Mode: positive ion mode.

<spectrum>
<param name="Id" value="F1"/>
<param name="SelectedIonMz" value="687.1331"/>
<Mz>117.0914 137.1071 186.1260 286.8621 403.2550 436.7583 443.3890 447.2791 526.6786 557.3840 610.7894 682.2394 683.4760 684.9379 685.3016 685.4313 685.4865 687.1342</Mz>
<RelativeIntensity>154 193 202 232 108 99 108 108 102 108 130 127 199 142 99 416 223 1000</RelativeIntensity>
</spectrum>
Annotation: By mass alone: 137.1071 C8H13N2+, 117.0914 C6H13O2+. Elutes at 9.7 min.

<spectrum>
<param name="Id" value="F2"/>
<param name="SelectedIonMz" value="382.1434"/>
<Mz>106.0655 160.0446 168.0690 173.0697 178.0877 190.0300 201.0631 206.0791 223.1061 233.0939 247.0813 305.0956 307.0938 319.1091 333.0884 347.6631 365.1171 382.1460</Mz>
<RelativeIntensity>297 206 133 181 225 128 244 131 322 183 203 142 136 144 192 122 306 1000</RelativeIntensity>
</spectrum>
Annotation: Neutral losses: NH3 to 365.1171. By mass alone: 106.0655 C7H8N+. Elutes at 2.5 min.

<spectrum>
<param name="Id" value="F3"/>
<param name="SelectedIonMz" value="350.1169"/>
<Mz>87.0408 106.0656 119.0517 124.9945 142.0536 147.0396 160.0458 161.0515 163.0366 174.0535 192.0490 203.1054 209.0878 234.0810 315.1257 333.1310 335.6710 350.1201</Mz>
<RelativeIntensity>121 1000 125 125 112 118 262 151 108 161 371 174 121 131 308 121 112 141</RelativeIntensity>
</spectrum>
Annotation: [M+H]+ of C16H19N3O4S; a weak lead is Ampicillin, CC1(C)SC2C(NC(=O)C(N)c3ccccc3)C(=O)N2C1C(=O)O or something close to it. Elutes at 2.1 min.

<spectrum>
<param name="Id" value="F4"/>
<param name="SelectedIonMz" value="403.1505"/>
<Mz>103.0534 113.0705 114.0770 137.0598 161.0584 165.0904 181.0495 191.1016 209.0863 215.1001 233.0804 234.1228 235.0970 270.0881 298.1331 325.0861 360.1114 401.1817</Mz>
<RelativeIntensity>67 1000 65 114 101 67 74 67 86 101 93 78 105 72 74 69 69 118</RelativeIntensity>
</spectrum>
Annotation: By mass alone: 137.0598 C8H9O2+, 113.0705 C5H9N2O+, 103.0534 C8H7+. Elutes at 2.6 min.

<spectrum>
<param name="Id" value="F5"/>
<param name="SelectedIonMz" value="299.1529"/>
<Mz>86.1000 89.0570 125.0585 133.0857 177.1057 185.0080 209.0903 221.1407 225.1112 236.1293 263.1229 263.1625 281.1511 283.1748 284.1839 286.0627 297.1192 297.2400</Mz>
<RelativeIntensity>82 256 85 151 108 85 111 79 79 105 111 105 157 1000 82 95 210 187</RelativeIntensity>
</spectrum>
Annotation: By mass alone: 133.0857 C6H13O3+. Possible markers: 133.0857 (polyethylene glycol unit). Elutes at 1.6 min.

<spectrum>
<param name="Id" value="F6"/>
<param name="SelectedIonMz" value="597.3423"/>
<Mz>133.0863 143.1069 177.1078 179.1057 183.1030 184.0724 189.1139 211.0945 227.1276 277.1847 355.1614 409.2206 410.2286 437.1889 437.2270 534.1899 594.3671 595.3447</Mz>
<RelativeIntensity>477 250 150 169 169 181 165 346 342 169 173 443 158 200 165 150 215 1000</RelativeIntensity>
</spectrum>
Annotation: By mass alone: 143.1069 C8H15O2+, 133.0863 C6H13O3+. Possible markers: 133.0863 (polyethylene glycol unit). Elutes at 5.0 min.

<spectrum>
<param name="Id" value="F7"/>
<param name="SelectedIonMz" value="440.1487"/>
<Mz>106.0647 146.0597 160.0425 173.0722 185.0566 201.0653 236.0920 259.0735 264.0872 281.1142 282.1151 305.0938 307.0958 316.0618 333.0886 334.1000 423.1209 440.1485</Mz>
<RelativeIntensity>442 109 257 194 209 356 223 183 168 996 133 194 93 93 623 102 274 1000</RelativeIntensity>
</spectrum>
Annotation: C19H26N3O7S+; most likely C19H25N3O7S as [M+H]+. No structure assigned. Elutes at 2.6 min.
Peaks: 106.0647: C7H8N+; 146.0597: C9H8NO+; 160.0425: C6H10NO2S+; 201.0653: C11H9N2O2+; 236.0920: C12H14NO4+; 264.0872: C13H14NO5+ (loss of C6H12N2O2S); 281.1142: C16H15N3O2+•; 305.0938: C15H17N2O3S+ (loss of C4H9NO4); 307.0958: C11H19N2O6S+ (loss of C8H7NO); 316.0618: C16H14NO4S+ (loss of C3H12N2O3); 333.0886: C16H17N2O4S+ (loss of C3H9NO3); 423.1209: C19H23N2O7S+ (loss of NH3); 440.1485: C19H26N3O7S+ (precursor)

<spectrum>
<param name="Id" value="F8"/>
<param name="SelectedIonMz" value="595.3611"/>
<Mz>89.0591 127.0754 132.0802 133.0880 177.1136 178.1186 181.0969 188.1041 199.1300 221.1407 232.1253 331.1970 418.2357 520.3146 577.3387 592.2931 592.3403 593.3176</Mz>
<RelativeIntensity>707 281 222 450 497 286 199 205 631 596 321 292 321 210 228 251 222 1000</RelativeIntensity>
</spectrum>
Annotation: By mass alone: 132.0802 C9H10N+, 127.0754 C7H11O2+, 89.0591 C4H9O2+. Possible markers: 89.0591 (polyethylene glycol unit). Elutes at 4.0 min.
